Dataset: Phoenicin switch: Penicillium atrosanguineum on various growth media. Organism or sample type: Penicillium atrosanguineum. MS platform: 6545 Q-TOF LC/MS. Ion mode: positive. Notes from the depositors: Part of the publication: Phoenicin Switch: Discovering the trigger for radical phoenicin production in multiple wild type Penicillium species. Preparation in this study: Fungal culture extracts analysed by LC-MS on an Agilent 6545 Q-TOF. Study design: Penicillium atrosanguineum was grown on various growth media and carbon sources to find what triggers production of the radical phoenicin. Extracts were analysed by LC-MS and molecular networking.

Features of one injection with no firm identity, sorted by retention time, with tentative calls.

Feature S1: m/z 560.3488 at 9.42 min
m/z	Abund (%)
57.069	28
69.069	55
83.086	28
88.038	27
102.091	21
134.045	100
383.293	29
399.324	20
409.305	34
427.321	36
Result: By mass alone: 83.086 C6H11+, 69.069 C5H9+, 57.069 C4H9+. Tentative formulas, best first: C32H51NO5P+ (83% of fragment height). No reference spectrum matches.

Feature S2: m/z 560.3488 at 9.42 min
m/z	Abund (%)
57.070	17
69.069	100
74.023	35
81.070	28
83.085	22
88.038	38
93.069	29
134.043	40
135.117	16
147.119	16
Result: By mass alone: 135.117 C10H15+, 93.069 C7H9+, 83.085 C6H11+, 81.070 C6H9+, 74.023 C2H4NO2+, 69.069 C5H9+, 57.070 C4H9+. No confident formula. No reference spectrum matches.

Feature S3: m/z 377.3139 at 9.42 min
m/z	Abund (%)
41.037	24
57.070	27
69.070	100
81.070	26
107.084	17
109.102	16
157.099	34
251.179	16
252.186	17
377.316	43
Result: By mass alone: 109.102 C8H13+, 81.070 C6H9+, 69.070 C5H9+, 57.070 C4H9+. No confident formula. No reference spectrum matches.

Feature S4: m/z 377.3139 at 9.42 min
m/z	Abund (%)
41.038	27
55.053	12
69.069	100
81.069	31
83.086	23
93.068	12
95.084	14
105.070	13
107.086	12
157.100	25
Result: By mass alone: 157.100 C12H13+, 107.086 C8H11+, 105.070 C8H9+, 83.086 C6H11+, 81.069 C6H9+, 69.069 C5H9+, 55.053 C4H7+, 41.038 C3H5+. Tentative formulas, best first: C23H41N2O2+ (76% of fragment height). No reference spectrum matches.

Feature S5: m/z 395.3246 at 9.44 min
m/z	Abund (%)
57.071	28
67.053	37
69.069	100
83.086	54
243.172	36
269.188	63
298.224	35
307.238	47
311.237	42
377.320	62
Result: By mass alone: 83.086 C6H11+, 69.069 C5H9+. No confident formula. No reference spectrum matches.

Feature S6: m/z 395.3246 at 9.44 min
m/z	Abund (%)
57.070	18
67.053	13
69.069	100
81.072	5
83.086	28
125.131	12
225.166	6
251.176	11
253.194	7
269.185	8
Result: By mass alone: 125.131 C9H17+, 83.086 C6H11+, 69.069 C5H9+, 57.070 C4H9+. Tentative formulas, best first: C23H43N2O3+ (72% of fragment height). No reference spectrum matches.

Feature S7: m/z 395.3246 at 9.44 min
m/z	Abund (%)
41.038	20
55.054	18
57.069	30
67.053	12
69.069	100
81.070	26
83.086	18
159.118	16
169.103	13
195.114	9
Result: By mass alone: 83.086 C6H11+, 81.070 C6H9+, 69.069 C5H9+, 57.069 C4H9+, 55.054 C4H7+, 41.038 C3H5+. Tentative formulas, best first: C23H43N2O3+ (68% of fragment height). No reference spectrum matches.

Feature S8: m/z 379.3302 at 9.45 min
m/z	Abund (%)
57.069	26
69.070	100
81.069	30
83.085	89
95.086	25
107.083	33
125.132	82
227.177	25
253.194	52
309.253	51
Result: By mass alone: 125.132 C9H17+, 95.086 C7H11+, 83.085 C6H11+, 81.069 C6H9+, 69.070 C5H9+, 57.069 C4H9+. Tentative formulas, best first: C23H43N2O2+ (69% of fragment height). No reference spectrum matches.

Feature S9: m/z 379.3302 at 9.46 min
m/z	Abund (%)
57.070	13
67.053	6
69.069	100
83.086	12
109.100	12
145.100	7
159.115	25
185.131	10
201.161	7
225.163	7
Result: By mass alone: 83.086 C6H11+, 69.069 C5H9+, 57.070 C4H9+. Tentative formulas, best first: C23H43N2O2+ (57% of fragment height). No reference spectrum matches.

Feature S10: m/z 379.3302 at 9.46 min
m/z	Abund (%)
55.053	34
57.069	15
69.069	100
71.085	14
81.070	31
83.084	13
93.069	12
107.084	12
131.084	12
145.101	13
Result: By mass alone: 145.101 C11H13+, 93.069 C7H9+, 83.084 C6H11+, 81.070 C6H9+, 71.085 C5H11+, 69.069 C5H9+, 57.069 C4H9+, 55.053 C4H7+. Tentative formulas, best first: C23H43N2O2+ (71% of fragment height). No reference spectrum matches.

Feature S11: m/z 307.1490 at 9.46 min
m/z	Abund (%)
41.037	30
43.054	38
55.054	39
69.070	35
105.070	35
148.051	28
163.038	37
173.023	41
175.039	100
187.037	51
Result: By mass alone: 105.070 C8H9+, 69.070 C5H9+, 55.054 C4H7+, 43.054 C3H7+, 41.037 C3H5+. No confident formula. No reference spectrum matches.

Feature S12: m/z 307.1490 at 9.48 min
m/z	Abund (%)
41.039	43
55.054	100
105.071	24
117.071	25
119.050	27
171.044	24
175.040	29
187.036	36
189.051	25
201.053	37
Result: By mass alone: 117.071 C9H9+, 55.054 C4H7+, 41.039 C3H5+. No confident formula. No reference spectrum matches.

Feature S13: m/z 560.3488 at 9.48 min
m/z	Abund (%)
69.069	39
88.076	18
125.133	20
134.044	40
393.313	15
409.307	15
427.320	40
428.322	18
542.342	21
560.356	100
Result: By mass alone: 125.133 C9H17+, 88.076 C4H10NO+. No confident formula. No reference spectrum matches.

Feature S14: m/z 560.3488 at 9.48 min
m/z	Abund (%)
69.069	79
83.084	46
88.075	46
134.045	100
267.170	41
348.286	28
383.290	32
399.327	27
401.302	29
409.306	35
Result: By mass alone: 88.075 C4H10NO+, 69.069 C5H9+. No confident formula. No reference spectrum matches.

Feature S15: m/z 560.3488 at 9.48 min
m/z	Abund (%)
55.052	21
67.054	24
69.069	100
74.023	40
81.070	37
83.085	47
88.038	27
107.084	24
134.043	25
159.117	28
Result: By mass alone: 159.117 C12H15+, 83.085 C6H11+, 81.070 C6H9+, 74.023 C2H4NO2+, 69.069 C5H9+, 67.054 C5H7+. No confident formula. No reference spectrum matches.

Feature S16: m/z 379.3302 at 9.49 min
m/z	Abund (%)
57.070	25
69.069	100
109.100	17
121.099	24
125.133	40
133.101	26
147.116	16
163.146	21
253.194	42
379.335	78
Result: By mass alone: 133.101 C10H13+, 125.133 C9H17+, 109.100 C8H13+, 69.069 C5H9+, 57.070 C4H9+. Tentative formulas, best first: C23H43N2O2+ (52% of fragment height). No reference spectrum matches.

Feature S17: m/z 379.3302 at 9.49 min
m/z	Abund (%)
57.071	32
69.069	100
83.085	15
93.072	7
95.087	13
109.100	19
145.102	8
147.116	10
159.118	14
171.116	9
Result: By mass alone: 171.116 C13H15+, 145.102 C11H13+, 83.085 C6H11+, 69.069 C5H9+, 57.071 C4H9+. Tentative formulas, best first: C23H43N2O2+ (61% of fragment height). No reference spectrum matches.

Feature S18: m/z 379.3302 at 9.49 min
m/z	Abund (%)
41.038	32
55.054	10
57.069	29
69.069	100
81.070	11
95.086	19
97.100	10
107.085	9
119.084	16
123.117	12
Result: By mass alone: 123.117 C9H15+, 107.085 C8H11+, 95.086 C7H11+, 81.070 C6H9+, 69.069 C5H9+, 57.069 C4H9+, 55.054 C4H7+, 41.038 C3H5+. Tentative formulas, best first: C23H43N2O2+ (72% of fragment height). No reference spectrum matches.

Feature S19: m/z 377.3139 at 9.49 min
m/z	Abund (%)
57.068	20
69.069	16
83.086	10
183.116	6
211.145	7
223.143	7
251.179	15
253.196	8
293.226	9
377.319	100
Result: By mass alone: 83.086 C6H11+, 69.069 C5H9+. No confident formula. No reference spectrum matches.

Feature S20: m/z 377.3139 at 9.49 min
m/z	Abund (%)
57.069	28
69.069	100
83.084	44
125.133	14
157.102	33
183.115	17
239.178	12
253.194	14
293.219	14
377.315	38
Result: By mass alone: 157.102 C12H13+, 125.133 C9H17+, 69.069 C5H9+, 57.069 C4H9+. No confident formula. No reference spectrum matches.

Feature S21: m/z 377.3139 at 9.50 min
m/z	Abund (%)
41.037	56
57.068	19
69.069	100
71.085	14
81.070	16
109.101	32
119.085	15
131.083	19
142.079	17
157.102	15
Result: By mass alone: 157.102 C12H13+, 119.085 C9H11+, 109.101 C8H13+, 81.070 C6H9+, 71.085 C5H11+, 69.069 C5H9+. No confident formula. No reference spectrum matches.

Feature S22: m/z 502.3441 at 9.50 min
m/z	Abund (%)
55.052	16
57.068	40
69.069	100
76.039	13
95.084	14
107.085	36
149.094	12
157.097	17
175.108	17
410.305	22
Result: By mass alone: 107.085 C8H11+, 76.039 C2H6NO2+, 69.069 C5H9+. No confident formula. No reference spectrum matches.

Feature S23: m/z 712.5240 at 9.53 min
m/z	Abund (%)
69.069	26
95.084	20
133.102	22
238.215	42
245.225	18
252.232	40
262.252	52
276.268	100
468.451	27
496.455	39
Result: By mass alone: 133.102 C10H13+, 69.069 C5H9+. No confident formula. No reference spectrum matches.

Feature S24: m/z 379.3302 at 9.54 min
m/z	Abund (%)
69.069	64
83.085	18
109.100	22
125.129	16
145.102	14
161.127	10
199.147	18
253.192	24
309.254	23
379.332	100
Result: By mass alone: 145.102 C11H13+, 83.085 C6H11+, 69.069 C5H9+. Tentative formulas, best first: C23H43N2O2+ (49% of fragment height). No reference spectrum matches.

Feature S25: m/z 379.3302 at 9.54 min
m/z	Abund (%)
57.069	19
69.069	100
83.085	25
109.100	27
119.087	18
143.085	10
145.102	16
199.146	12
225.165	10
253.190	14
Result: By mass alone: 145.102 C11H13+, 143.085 C11H11+, 83.085 C6H11+, 69.069 C5H9+, 57.069 C4H9+. Tentative formulas, best first: C23H43N2O2+ (68% of fragment height). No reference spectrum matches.

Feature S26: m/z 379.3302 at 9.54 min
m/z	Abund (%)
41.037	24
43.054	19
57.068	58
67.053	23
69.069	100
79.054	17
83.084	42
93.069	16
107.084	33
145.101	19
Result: By mass alone: 145.101 C11H13+, 79.054 C6H7+, 69.069 C5H9+, 43.054 C3H7+. No confident formula. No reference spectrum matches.

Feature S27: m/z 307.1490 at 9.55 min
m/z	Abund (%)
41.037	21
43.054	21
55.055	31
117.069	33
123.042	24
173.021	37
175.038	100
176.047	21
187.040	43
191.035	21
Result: Best ion formula, uncertain: C15H24NaO5+. The call may need more than this one scan.

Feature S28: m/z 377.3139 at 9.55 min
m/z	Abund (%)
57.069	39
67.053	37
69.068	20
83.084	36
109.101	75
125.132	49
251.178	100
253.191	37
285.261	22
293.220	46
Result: By mass alone: 125.132 C9H17+, 109.101 C8H13+, 57.069 C4H9+. Tentative formulas, best first: C23H41N2O2+ (48% of fragment height). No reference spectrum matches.

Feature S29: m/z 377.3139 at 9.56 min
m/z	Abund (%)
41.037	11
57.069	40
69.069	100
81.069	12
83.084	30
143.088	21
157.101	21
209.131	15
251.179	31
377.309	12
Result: By mass alone: 157.101 C12H13+, 81.069 C6H9+, 69.069 C5H9+. No confident formula. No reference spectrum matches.

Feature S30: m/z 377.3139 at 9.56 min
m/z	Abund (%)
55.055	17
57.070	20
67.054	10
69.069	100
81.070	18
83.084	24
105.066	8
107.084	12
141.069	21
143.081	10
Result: By mass alone: 141.069 C11H9+, 81.070 C6H9+, 69.069 C5H9+, 67.054 C5H7+, 57.070 C4H9+, 55.055 C4H7+. Tentative formulas, best first: C23H41N2O2+ (68% of fragment height). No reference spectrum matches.

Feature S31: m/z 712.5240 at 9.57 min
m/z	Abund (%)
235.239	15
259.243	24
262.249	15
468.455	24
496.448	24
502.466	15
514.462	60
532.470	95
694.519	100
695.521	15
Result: No confident formula. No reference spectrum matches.

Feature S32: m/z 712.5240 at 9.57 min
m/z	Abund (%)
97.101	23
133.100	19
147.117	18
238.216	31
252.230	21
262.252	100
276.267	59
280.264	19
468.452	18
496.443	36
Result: By mass alone: 147.117 C11H15+, 97.101 C7H13+. Tentative formulas, best first: C42H70N3O6+ (87% of fragment height). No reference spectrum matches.

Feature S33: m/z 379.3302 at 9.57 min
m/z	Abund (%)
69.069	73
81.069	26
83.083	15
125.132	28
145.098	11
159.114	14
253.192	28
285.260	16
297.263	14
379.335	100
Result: Tentative formulas, best first: C23H43N2O2+ (58% of fragment height). Top candidate: [M+H]+ of C23H42N2O2. Under C23H43N2O2+: main product ions: 253.192 C14H25N2O2+, 145.098 C6H13N2O2+, 125.132 C9H17+, 81.069 C6H9+, 69.069 C5H9+. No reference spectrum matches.

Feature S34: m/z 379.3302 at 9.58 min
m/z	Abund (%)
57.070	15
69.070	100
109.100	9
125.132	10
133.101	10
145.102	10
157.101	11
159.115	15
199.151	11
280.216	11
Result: Tentative formulas, best first: C23H43N2O2+ (71% of fragment height). Top candidate: [M+H]+ of C23H42N2O2. Under C23H43N2O2+: main product ions: 157.101 C12H13+, 145.102 C11H13+, 133.101 C10H13+, 125.132 C9H17+, 109.100 C8H13+, 69.070 C5H9+, 57.070 C4H9+. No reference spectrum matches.
